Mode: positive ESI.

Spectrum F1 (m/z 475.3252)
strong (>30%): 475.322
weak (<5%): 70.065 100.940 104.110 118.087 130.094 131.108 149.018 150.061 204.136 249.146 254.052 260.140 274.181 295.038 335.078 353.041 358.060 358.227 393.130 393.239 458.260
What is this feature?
Small ions: 118.087 C5H12NO2+, 70.065 C4H8N+. No formula scored well. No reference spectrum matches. It comes off at 265 s.

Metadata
Species: Haliotis discus hannai
Instrument: ABI Sciex 5600 TripleTOF
Study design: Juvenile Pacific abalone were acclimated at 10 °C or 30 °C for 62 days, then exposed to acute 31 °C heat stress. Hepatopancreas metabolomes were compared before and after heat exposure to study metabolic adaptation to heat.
Sample metadata: material: hepatopancreas; treatment: 31 °C acute heat for 3 hours; method: positive ion mode, HILIC; acclimation: 30 °C for 62 days; chromatography: HILIC; Acquity UPLC BEH Amide (100 x 2.1mm, 1.7µm)
Title: Metabolomics Adaptation of Juvenile Pacific Abalone Haliotis discus hannai to Heat Stress
